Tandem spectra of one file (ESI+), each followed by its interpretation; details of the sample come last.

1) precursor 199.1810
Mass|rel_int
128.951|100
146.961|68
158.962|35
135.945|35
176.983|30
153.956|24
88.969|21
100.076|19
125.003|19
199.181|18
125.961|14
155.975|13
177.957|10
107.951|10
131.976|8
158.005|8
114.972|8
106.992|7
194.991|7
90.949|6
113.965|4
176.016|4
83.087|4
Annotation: Ion formula probably C11H23N2O+. This spectrum alone may not be enough to confirm it. Some main peaks are unassigned, so the spectrum may be mixed. Retention time: 79 s.

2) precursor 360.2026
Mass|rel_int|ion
102.091|100|C5H12NO+
360.202|43|C17H30NO7+ (precursor)
123.118|20|
338.914|5|
81.071|5|C6H9+
Annotation: Ion formula probably C17H30NO7+. This scan alone may not settle the call. Retention time: 79 s.

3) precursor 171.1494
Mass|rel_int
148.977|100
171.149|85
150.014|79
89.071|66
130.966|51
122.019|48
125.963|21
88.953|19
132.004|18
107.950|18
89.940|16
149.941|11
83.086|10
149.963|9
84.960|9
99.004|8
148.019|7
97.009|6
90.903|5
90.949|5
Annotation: Ion formula probably C9H19N2O+. This scan alone may not settle the call. Some main peaks are unassigned, so the spectrum may be mixed. Retention time: 82 s.

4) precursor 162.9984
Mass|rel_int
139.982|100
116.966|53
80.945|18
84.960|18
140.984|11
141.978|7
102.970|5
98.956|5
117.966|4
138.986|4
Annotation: Reads as inorganic or metal-containing ion. Retention time: 85 s.

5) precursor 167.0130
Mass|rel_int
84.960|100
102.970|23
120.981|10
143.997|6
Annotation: Reads as inorganic or metal-containing ion. Retention time: 86 s.

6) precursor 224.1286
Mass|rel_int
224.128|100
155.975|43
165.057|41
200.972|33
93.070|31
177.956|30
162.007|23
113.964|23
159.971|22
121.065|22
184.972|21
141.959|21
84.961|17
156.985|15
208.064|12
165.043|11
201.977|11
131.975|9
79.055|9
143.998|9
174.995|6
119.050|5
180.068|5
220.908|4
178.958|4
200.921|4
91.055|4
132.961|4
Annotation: Ion formula probably C12H18NO3+. Another ion of the same compound would help confirm this. Some main peaks are unassigned, so the spectrum may be mixed. Retention time: 86 s.

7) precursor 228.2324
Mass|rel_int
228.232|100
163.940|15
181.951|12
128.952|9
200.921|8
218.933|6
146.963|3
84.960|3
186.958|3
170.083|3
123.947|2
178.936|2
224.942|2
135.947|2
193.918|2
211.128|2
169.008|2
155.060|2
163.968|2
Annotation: Reads as inorganic or metal-containing ion. Retention time: 86 s.

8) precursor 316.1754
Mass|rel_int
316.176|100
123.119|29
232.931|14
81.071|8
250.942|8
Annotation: Ion formula probably C15H26NO6+. This scan alone may not settle the call. Retention time: 88 s.

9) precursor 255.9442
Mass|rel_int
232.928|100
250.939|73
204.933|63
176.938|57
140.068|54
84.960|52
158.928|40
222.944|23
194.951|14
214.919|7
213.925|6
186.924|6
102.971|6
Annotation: Reads as inorganic or metal-containing ion. Retention time: 90 s.

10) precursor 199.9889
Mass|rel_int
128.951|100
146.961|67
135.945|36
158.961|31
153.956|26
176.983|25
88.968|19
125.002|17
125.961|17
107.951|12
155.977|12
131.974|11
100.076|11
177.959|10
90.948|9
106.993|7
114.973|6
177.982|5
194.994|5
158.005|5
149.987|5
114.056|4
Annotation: Reads as inorganic or metal-containing ion. Retention time: 91 s.

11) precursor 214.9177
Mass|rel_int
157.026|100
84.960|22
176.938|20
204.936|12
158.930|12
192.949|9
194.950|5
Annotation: Reads as inorganic or metal-containing ion. Retention time: 91 s.

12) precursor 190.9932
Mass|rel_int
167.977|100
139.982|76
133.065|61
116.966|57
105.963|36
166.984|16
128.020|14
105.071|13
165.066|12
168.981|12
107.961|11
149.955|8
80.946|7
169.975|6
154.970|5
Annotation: Reads as inorganic or metal-containing ion. Retention time: 98 s.

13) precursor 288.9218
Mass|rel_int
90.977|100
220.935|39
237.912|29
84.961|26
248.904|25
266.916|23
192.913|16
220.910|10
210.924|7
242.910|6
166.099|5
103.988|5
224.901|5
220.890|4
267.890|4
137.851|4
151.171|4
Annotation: Reads as inorganic or metal-containing ion. This scan alone may not settle the call. Retention time: 99 s.

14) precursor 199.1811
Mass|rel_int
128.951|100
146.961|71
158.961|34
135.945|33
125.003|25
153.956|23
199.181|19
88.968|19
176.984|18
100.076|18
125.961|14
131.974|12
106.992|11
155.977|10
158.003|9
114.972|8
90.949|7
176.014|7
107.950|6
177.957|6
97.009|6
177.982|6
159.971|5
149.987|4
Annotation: Ion formula probably C11H23N2O+. This spectrum alone may not be enough to confirm it. Some main peaks are unassigned, so the spectrum may be mixed. Retention time: 100 s.

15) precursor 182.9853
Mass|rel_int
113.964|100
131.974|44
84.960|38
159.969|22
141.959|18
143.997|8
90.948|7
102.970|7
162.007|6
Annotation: Reads as inorganic or metal-containing ion. Retention time: 105 s.

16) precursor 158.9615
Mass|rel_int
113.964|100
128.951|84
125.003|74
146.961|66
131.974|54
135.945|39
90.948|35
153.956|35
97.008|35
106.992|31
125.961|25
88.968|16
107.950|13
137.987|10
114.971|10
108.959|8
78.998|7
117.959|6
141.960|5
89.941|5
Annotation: Reads as inorganic or metal-containing ion. Retention time: 106 s.

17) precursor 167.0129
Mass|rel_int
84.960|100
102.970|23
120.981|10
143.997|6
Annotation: Reads as inorganic or metal-containing ion. Retention time: 107 s.

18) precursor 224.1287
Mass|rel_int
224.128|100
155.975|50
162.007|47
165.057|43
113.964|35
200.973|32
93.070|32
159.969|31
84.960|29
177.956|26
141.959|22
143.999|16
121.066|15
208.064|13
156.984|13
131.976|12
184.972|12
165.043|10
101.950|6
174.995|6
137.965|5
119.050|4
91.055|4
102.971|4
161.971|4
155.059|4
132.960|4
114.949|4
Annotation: Ion formula probably C12H18NO3+. This spectrum alone may not be enough to confirm it. Some main peaks are unassigned, so the spectrum may be mixed. Retention time: 107 s.

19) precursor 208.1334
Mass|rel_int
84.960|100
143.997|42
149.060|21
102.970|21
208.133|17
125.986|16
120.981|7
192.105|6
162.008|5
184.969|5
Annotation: Ion formula probably C12H18NO2+. Some main peaks are unassigned, so the spectrum may be mixed. Retention time: 108 s.

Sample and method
Sample origin: Zea mays with Bacillus subtilis
Mass spectrometer: Q-Exactive
Preparation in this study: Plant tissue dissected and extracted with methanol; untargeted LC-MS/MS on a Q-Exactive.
Treatment: Bacillus subtilis inoculation
Extract: methanol
Material: corn plant tissue
Study: Corn-Bacillus Interaction V
Repository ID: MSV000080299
